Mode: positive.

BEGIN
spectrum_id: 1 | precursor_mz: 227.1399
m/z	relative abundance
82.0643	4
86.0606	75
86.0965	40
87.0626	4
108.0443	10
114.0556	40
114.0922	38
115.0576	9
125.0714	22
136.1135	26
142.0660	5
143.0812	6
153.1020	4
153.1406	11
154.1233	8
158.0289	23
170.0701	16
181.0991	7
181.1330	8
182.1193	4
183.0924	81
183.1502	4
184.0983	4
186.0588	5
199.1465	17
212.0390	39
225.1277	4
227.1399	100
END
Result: The ion is C11H19N2O3+. Elutes at 148 s.
Fragment ions: 82.0643 = C5H8N+ | 86.0606 = C4H8NO+ | 86.0965 = C5H12N+ | 108.0443 = C6H6NO+ | 114.0556 = C5H8NO2+ | 114.0922 = C6H12NO+ | 125.0714 = C6H9N2O+ | 142.0660 = C10H8N+ (loss of CH11NO3) | 143.0812 = C6H11N2O2+ (loss of C5H8O) | 153.1020 = C8H13N2O+ (loss of C3H6O2) | 154.1233 = C9H16NO+ (loss of C2H3NO2) | 181.1330 = C10H17N2O+ (loss of CH2O2) | 183.1502 = C10H19N2O+ (loss of CO2) | 227.1399 = precursor

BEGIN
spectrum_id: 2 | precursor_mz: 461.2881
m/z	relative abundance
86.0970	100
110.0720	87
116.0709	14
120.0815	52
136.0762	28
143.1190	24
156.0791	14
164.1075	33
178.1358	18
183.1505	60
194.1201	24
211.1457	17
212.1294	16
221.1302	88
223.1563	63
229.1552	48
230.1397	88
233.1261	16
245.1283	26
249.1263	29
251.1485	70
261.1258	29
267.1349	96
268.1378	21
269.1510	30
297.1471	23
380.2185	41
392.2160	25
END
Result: Best ion formula, uncertain: C23H37N6O4+. Elutes at 151 s.
Fragment ions: 86.0970 = C5H12N+ | 110.0720 = C5H8N3+ | 116.0709 = C5H10NO2+ | 120.0815 = C8H10N+ | 136.0762 = C8H10NO+ | 164.1075 = C10H14NO+ | 178.1358 = C12H18O+• | 229.1552 = C11H21N2O3+ | 233.1261 = C11H15N5O+• | 245.1283 = C14H17N2O2+ | 249.1263 = C18H17O+ | 267.1349 = C13H19N2O4+ | 392.2160 = C18H28N6O4+•

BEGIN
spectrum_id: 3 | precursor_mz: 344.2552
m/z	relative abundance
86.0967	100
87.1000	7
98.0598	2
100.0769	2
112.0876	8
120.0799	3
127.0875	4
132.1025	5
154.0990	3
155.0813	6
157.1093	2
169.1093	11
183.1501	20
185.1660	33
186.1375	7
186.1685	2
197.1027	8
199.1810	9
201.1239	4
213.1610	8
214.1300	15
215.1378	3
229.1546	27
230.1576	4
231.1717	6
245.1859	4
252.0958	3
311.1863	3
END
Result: Tentatively Leu-Val-Ile, CCC(C)C(NC(=O)C(NC(=O)C(N)CC(C)C)C(C)C)C(=O)O or a related isomer (C17H33N3O4, [M+H]+). Elutes at 156 s.
Fragment ions: 86.0967 = C5H12N+ | 112.0876 = C5H10N3+ | 127.0875 = C6H11N2O+ | 132.1025 = C6H14NO2+ | 155.0813 = C7H11N2O2+ | 183.1501 = C10H19N2O+ | 199.1810 = C11H23N2O+ | 213.1610 = C11H21N2O2+ | 229.1546 = C11H21N2O3+ | 231.1717 = C11H23N2O3+

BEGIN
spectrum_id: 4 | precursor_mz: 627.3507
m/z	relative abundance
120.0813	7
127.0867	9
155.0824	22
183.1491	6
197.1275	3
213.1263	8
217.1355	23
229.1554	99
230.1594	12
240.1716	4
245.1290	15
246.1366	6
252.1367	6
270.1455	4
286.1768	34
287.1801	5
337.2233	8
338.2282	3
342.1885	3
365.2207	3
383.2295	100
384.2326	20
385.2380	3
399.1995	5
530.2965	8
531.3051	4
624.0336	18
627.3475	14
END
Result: Likely Isoleucine, L-prolyl-phenylalanyl-prolylglycyl-prolyl-, CCC(C)C(NC(=O)C1CCCN1C(=O)CNC(=O)C1CCCN1C(=O)C(Cc1ccccc1)NC(=O)C1CCCN1)C(=O)O or a close isomer (C32H46N6O7, [M+H]+). Elutes at 165 s.
Structure candidates for C32H46N6O7 [M+H]+, most likely first: Isoleucine, L-prolyl-phenylalanyl-prolylglycyl-prolyl-, CCC(C)C(NC(=O)C1CCCN1C(=O)CNC(=O)C1CCCN1C(=O)C(Cc1ccccc1)NC(=O)C1CCCN1)C(=O)O (0.70) | CC(C)CC(NC(=O)C1CCCN1C(=O)CNC(=O)C1CCCN1C(=O)C(Cc1ccccc1)NC(=O)C1CCCN1)C(=O)O (in silico) (0.03) | none of these (0.27)
Fragment ions: 120.0813 = C8H10N+ | 127.0867 = C6H11N2O+ | 155.0824 = C7H11N2O2+ | 183.1491 = C10H19N2O+ | 229.1554 = C11H21N2O3+ | 245.1290 = C14H17N2O2+ | 270.1455 = C12H20N3O4+ | 286.1768 = C13H24N3O4+ | 383.2295 = C18H31N4O5+ | 399.1995 = C16H27N6O6+ | 530.2965 = C27H40N5O6+ (loss of C5H7NO) | 627.3475 = precursor

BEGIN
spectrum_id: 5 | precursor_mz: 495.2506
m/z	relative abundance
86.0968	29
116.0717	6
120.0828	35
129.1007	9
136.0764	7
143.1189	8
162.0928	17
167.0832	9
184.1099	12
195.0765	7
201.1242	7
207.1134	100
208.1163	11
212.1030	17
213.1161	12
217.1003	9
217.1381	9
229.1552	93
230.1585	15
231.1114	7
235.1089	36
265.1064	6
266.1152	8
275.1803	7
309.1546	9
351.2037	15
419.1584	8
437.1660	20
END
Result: By mass alone: 136.0764 C8H10NO+, 86.0968 C5H12N+. Often a marker: 86.0968 (leucine or isoleucine immonium); isomers are possible. No confident formula. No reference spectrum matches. Elutes at 166 s.

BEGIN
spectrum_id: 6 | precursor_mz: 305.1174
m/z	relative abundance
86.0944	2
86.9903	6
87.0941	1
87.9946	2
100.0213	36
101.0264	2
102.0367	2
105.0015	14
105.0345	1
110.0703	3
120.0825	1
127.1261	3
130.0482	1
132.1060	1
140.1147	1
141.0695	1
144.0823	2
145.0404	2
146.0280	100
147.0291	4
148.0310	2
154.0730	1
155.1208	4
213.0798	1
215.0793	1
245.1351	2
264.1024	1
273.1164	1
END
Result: Best ion formula, uncertain: C12H21N2O5S+. This scan alone may not settle the call. Elutes at 169 s.

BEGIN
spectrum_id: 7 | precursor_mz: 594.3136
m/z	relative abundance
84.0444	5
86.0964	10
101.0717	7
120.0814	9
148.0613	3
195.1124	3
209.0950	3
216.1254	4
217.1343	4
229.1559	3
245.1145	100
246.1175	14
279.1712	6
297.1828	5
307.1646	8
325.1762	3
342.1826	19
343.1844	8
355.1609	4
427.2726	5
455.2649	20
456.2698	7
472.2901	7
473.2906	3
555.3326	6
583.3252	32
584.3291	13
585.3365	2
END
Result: By mass alone: 120.0814 C8H10N+, 101.0717 C4H9N2O+, 86.0964 C5H12N+. No confident formula. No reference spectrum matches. Elutes at 170 s.

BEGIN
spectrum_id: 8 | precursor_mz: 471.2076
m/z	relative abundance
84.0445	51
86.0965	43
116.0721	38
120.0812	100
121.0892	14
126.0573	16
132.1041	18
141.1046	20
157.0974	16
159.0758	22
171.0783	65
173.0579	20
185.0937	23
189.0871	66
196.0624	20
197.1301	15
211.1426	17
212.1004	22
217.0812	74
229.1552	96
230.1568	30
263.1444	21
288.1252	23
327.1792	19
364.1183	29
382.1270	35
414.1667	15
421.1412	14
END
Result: By mass alone: 159.0758 C6H11N2O3+, 120.0812 C8H10N+, 86.0965 C5H12N+, 84.0445 C4H6NO+. Often a marker: 120.0812 (phenylalanine immonium), 86.0965 (leucine or isoleucine immonium), 84.0445 (glutamate or glutamine fragment); isomers are possible. No confident formula. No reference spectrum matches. Elutes at 172 s.

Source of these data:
Organism: Prevotella sp. oral taxon 317
Mass spectrometer: maXis
Sample: medium: reinforced clostridial medium with bile salts; material: bacterial culture; method: polar C18 reverse phase, positive ESI, maXis Q-ToF; time: 72 h anaerobic incubation; extract: methanol; strain: Prevotella sp. F0108
Title: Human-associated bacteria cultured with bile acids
